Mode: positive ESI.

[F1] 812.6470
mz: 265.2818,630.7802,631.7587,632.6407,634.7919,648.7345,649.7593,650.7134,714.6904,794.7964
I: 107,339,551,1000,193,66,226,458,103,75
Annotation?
The ion is C47H91NO7P+. This scan alone may not settle the call. Much of the strong signal is not assigned to this ion. tR 3870 s.

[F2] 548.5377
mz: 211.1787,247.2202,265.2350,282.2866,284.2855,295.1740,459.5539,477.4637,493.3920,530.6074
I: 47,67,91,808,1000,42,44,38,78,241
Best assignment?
The ion is C36H70NO2+. This scan alone may not settle the call. Much of the strong signal is not assigned to this ion. tR 3874 s.

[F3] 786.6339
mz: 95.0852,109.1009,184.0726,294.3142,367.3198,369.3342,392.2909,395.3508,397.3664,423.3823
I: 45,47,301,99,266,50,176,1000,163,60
ion: C7H11+,C8H13+,C5H15NO4P+,C20H40N+,C23H43O3+,C23H45O3+,C20H43NO4P+,C25H47O3+,C25H49O3+,C27H51O3+
Best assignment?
A weak lead: PE O-40:2, C45H88NO7P, [M+H]+. tR 3877 s.

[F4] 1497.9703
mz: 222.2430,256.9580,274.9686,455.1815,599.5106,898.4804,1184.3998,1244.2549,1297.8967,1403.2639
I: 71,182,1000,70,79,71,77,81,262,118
ion: -,C3H8NaO8P2+,C3H10NaO9P2+,-,-,-,-,-,-,-
Best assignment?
Best ion formula, uncertain: C83H144NaO17P2+. tR 3880 s.

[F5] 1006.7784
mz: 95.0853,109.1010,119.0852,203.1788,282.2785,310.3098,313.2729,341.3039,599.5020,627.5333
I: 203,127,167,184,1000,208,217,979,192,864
ion: C7H11+,C8H13+,C9H11+,C15H23+,C18H36NO+,C20H40NO+,C19H37O3+,C21H41O3+,C39H67O4+,C41H71O4+
Identity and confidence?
Best ion formula, uncertain: C59H109NO9P+. tR 3886 s.
Ranked candidates for C59H108NO9P [M+H]+: CCCCCC=CCC=CCC=CCC=CCCCC(=O)OC(COC(=O)CCCCCCCCCCCCCCCCC)COP(=O)(O)OCCNC(=O)CCCCCCCCCCCCCCC 0.25; CCCCCC=CCC=CCC=CCC=CCCCC(=O)OCC(COP(=O)(O)OCCNC(=O)CCCCCCCCCCCCCCC)OC(=O)CCCCCCCCCCCCCCCCC 0.20; not listed 0.55

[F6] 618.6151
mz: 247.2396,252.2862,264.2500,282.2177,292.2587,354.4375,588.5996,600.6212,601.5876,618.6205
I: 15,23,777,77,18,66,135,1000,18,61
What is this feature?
The ion is C41H80NO2+. This scan alone may not settle the call. Much of the strong signal is not assigned to this ion. tR 3892 s.

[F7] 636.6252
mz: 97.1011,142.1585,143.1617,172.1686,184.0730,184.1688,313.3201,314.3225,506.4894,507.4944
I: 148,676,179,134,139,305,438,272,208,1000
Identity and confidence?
Best ion formula, uncertain: C41H82NO3+. Much of the strong signal is not assigned to this ion. tR 3892 s.

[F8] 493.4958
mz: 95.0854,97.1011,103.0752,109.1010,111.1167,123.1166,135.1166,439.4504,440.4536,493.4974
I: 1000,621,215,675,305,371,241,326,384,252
ion: C7H11+,C7H13+,C5H11O2+,C8H13+,C8H15+,C9H15+,C10H15+,C29H59O2+ (loss of C4H6),-,C33H65O2+ (precursor)
What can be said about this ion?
Best ion formula, uncertain: C33H65O2+. Another ion of the same compound would help confirm this. tR 3898 s.

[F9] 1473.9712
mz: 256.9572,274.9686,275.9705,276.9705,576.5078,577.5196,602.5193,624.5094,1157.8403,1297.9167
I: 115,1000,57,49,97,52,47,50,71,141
ion: C3H8NaO8P2+,C3H10NaO9P2+,-,-,-,-,-,-,-,-
Which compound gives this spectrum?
Best ion formula, uncertain: C81H144NaO17P2+. tR 3901 s.

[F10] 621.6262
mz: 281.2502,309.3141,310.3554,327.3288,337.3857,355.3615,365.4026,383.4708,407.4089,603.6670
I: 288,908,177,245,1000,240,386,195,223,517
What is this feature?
The ion is C40H81N2O2+. This scan alone may not settle the call. tR 3903 s.

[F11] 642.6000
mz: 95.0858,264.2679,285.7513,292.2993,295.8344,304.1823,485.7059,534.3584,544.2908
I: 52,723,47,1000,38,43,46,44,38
ion: C7H11+,C18H34N+,-,C20H38N+,-,-,-,-,-
What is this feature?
Likely the lipid Cer 39:0;O4 (C39H79NO5, [M+H]+). tR 3911 s.

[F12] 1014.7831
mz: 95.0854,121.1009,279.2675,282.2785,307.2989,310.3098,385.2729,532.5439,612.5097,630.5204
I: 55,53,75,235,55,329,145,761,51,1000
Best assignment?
Low-mass fragments fit 121.1009 C9H13+, 95.0854 C7H11+. tR 3917 s.

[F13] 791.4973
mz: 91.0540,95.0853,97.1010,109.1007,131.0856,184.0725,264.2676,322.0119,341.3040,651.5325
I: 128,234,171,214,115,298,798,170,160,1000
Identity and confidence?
Low-mass fragments fit 131.0856 C10H11+, 109.1007 C8H13+, 97.1010 C7H13+, 95.0853 C7H11+, 91.0540 C7H7+. tR 3918 s.

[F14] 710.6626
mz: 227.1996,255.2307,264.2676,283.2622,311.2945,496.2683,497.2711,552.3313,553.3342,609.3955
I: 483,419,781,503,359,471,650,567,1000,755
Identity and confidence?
Best ion formula, uncertain: C44H88NO5+. tR 3927 s.

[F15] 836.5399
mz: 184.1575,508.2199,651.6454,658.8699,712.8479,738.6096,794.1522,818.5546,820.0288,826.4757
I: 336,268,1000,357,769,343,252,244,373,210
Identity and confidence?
The ion is C46H79NO10P+. This scan alone may not settle the call. tR 3931 s.

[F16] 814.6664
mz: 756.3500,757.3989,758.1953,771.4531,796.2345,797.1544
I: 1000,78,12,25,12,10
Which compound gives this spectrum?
Best ion formula, uncertain: C54H88NO4+. This scan alone may not settle the call. Much of the strong signal is not assigned to this ion. tR 3938 s.

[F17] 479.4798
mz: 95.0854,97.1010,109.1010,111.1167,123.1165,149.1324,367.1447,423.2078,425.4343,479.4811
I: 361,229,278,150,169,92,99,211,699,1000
ion: C7H11+,C7H13+,C8H13+,C8H15+,C9H15+,C11H17+,-,-,C28H57O2+ (loss of C4H6),C32H63O2+ (precursor)
Annotation?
Best ion formula, uncertain: C32H63O2+. tR 3938 s.

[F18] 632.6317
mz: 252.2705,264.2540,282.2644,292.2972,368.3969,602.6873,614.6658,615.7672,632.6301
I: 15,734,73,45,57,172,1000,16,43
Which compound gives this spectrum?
The ion is C42H82NO2+. This scan alone may not settle the call. Much of the strong signal is not assigned to this ion. tR 3941 s.

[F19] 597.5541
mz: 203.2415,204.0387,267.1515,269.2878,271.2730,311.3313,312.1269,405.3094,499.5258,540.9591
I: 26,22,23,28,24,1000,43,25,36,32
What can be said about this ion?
Tentative formulas, best first: C36H73N2O4+ (score 0.33, explains 35%). tR 3941 s.

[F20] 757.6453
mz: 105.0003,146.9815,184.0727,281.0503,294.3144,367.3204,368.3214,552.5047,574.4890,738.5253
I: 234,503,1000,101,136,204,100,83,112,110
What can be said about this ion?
No confident match or formula. tR 3950 s.

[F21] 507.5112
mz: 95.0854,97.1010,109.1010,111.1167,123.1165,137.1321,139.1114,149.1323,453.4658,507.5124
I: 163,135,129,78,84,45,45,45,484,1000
ion: C7H11+,C7H13+,C8H13+,C8H15+,C9H15+,C10H17+,C9H15O+,C11H17+,C30H61O2+ (loss of C4H6),C34H67O2+ (precursor)
Which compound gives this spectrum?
Best ion formula, uncertain: C34H67O2+. tR 3953 s.

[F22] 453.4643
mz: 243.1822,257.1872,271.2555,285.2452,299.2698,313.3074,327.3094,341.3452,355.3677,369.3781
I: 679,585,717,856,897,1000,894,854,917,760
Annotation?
Best ion formula, uncertain: C30H61O2+. Much of the strong signal is not assigned to this ion. tR 3954 s.

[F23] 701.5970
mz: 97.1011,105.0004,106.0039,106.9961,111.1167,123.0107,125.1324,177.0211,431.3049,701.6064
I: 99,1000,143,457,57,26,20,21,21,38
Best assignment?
Low-mass fragments fit 111.1167 C8H15+, 97.1011 C7H13+. tR 3957 s.

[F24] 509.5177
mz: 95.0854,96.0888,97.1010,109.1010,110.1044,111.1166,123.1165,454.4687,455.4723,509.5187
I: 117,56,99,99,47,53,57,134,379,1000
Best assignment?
Low-mass fragments fit 123.1165 C9H15+, 111.1166 C8H15+, 109.1010 C8H13+, 97.1010 C7H13+, 95.0854 C7H11+. tR 3958 s.

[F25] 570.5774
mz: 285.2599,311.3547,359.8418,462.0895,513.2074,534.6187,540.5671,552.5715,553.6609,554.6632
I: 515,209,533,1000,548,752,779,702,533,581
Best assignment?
Likely inorganic or metal-containing ion. tR 3967 s.

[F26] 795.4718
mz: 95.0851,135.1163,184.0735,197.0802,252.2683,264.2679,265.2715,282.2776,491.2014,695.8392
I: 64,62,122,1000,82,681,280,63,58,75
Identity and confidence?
Low-mass fragments fit 135.1163 C10H15+, 95.0851 C7H11+. tR 3988 s.

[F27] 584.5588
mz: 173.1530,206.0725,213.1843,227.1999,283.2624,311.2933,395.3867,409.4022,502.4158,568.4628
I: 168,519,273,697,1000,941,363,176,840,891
ion: C10H21O2+,-,C13H25O2+,C14H27O2+,C18H35O2+,C20H39O2+,C26H51O2+ (loss of C10H23NO2),C27H53O2+ (loss of C9H21NO2),-,-
Annotation?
Best ion formula, uncertain: C36H74NO4+. tR 3997 s.

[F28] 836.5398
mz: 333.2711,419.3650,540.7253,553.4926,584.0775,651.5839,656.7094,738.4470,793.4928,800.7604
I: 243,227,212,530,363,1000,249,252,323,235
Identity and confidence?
Best ion formula, uncertain: C46H79NO10P+. tR 3999 s.

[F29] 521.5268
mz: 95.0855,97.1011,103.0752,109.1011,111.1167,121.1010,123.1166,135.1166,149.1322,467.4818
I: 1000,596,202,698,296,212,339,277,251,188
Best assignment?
Likely inorganic or metal-containing ion. This scan alone may not settle the call. tR 4008 s.

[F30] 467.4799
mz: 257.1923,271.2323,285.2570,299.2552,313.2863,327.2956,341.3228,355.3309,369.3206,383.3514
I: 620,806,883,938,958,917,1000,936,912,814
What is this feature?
Best ion formula, uncertain: C31H63O2+. This scan alone may not settle the call. Much of the strong signal is not assigned to this ion. tR 4011 s.

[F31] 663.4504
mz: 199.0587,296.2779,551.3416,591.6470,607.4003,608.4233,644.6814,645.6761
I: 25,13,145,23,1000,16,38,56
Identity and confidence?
The ion is C42H64O4P+. This scan alone may not settle the call. tR 4028 s.

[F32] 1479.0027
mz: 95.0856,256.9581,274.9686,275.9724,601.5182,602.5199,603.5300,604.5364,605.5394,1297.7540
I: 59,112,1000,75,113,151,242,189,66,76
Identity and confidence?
Low-mass fragments fit 95.0856 C7H11+. tR 4035 s.

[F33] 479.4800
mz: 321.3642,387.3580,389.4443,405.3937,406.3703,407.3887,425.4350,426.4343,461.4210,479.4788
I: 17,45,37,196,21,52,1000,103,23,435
ion: -,-,-,-,-,C27H51O2+ (loss of C5H12),C28H57O2+ (loss of C4H6),-,-,C32H63O2+ (precursor)
What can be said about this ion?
Best ion formula, uncertain: C32H63O2+. tR 4041 s.
Ranked candidates for C32H62O2 [M+H]+: 12-methyltridecyl (Z)-octadec-9-enoate, CCCCCCCCC=CCCCCCCCC(=O)OCCCCCCCCCCCC(C)C 0.05; tetradecyl octadec-10-enoate, CCCCCCCC=CCCCCCCCCC(=O)OCCCCCCCCCCCCCC 0.04; 11-methyltridecyl (Z)-octadec-9-enoate, CCCCCCCCC=CCCCCCCCC(=O)OCCCCCCCCCCC(C)CC 0.03; not listed 0.88

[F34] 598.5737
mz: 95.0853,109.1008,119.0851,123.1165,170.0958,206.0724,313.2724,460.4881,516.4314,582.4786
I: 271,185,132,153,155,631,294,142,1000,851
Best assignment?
Best ion formula, uncertain: C37H76NO4+. tR 4043 s.

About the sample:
Source: Mus musculus
Instrument: LTQ Orbitrap Velos
Preparation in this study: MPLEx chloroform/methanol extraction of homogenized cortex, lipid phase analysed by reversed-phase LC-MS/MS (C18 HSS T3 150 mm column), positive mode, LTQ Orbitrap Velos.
Treatment: West Nile virus E218A mutant
Material: brain cortex
Extract: MPLEx chloroform/methanol, lipid phase
Time: 6 days
Strain: C57BL/6J
Method: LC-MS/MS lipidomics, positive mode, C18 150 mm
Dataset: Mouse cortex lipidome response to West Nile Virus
Keywords: omics, lipidomics, WNV
